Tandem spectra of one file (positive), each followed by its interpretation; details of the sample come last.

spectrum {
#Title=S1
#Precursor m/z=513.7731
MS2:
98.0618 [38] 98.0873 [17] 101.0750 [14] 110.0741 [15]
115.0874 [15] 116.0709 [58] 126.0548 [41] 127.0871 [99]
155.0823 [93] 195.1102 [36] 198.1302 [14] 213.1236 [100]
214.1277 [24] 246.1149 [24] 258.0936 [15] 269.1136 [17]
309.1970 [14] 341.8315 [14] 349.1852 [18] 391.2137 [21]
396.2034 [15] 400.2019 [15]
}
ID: By mass alone: 127.0871 C6H11N2O+, 116.0709 C5H10NO2+, 115.0874 C5H11N2O+. Retention time: 171 s.

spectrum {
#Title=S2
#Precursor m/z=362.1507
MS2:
106.0672 [10](C4H9FNO+) 110.0717 [10] 119.9944 [10] 150.0502 [10](C3H8N3O4+)
152.0830 [10](C4H11FN3O2+) 192.1239 [11] 194.0160 [11] 205.0804 [10]
207.0549 [10](C10H8FN2O2+) 219.0592 [11](C16H8F+) 221.0693 [24](C11H11NO4+•) 233.0696 [9](C15H9N2O+)
234.0993 [10] 249.1395 [9] 260.0919 [10](C14H14NO4+) 261.1027 [100]
262.1058 [16] 263.1109 [9] 270.1187 [9] 312.1468 [9]
318.1603 [25](C17H21FN3O2+) 344.1555 [12]
}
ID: [M+H]+ of C18H20FN3O4, probably Levofloxacin, CC1COc2c(N3CCN(C)CC3)c(F)cc3c(=O)c(C(=O)O)cn1c23. Retention time: 232 s.
Structure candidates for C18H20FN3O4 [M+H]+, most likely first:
- Levofloxacin, CC1COc2c(N3CCN(C)CC3)c(F)cc3c(=O)c(C(=O)O)cn1c23, p=0.77
- CC1CN(c2c(F)cc3c(=O)c(C(=O)O)cn4c3c2OCC4C)CCN1, p=0.06
- other, p=0.17

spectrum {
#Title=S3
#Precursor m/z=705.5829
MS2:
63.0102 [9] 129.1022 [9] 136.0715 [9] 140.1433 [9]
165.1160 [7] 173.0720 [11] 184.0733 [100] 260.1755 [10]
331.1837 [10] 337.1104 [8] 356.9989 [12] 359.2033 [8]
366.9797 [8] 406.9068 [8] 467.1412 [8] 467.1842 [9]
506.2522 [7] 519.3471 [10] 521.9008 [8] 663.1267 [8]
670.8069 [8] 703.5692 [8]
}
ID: By mass alone: 140.1433 C9H18N+. Retention time: 398 s.

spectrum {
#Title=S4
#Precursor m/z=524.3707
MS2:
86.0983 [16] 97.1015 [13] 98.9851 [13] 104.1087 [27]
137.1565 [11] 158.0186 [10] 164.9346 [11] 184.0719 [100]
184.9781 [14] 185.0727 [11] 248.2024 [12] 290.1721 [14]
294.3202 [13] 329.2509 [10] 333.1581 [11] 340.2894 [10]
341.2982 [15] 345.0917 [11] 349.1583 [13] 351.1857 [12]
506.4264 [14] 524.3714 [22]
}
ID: Ion formula C26H55NO7P+; adduct and structure open. Retention time: 452 s.

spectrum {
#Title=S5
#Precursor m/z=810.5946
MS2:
98.9851 [8](H4O4P+) 120.9610 [9] 124.9973 [9] 128.9507 [8]
146.9816 [18] 150.9770 [8] 184.0733 [100] 186.0746 [8]
187.0766 [8](C12H11O2+) 200.9859 [9] 204.0850 [8] 208.0008 [21](C5H7NO6P+)
216.8640 [8] 334.9600 [8] 337.2758 [14] 339.2958 [8]
394.8904 [8] 569.7338 [9] 627.5453 [12] 648.5208 [8]
808.5772 [12] 810.5897 [8]
}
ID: Probably PC 38:4, C46H84NO8P, as [M+H]+. Retention time: 475 s.

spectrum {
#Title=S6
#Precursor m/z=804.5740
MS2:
86.0964 [29](C5H12N+) 95.0865 [12](C7H11+) 146.9797 [39](C3HNO6+•) 162.0522 [14]
164.0091 [14] 183.9791 [12] 184.0729 [100] 204.1832 [12]
289.9283 [12] 291.2397 [13] 331.2920 [16] 338.6777 [12]
439.2683 [16](C24H39O7+) 510.0518 [13] 513.9291 [15] 583.8751 [16]
585.5864 [13](C40H75NO+•) 624.5037 [13] 625.5176 [12] 651.4553 [14](C34H68O9P+)
698.4662 [14] 749.5419 [13]
}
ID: Tentative composition C43H83NO10P+. Likely class: Glycerophospholipids. Retention time: 496 s.
Structure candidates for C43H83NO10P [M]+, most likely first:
- C=CC(=O)OCCCCCCCCCCCCCCCC(=O)OC(COC(=O)CCCCCCCCCCCCCCC)COP(=O)(O)OCC[N+](C)(C)C, p=0.19
- other, p=0.81

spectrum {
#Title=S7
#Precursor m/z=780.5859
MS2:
86.0992 [7] 93.0718 [6] 146.9805 [12] 184.0734 [100]
185.0792 [9] 361.2671 [9] 388.2900 [6] 389.3030 [8](C25H41O3+)
490.7319 [7] 510.9326 [6] 539.1853 [6] 577.5071 [7]
591.5478 [6] 599.4932 [17] 641.5720 [6] 669.4743 [8]
693.9927 [7] 723.4869 [13] 723.5236 [8] 766.6008 [6]
778.5560 [8] 780.5807 [6](C45H83NO7P+ (precursor))
}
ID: Tentative composition C45H83NO7P+. Retention time: 532 s.

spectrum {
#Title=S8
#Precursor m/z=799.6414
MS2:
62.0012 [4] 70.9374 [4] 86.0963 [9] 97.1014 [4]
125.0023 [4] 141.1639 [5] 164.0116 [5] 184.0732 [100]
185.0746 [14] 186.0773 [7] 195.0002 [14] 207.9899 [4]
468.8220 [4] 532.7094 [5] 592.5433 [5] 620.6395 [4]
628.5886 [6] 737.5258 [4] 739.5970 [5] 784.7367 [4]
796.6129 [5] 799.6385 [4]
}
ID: Tentative composition C46H89NO7P+. What was isolated is the M+1 isotope of that ion. Retention time: 554 s.

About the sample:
Organism: Homo sapiens
Acquired on: maXis
Preparation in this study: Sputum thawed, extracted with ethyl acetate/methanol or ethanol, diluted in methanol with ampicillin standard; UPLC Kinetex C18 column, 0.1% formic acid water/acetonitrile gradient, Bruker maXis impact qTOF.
Material: sputum
Method: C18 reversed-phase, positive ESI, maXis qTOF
Dataset: Cross Sectional CF Sputum Samples
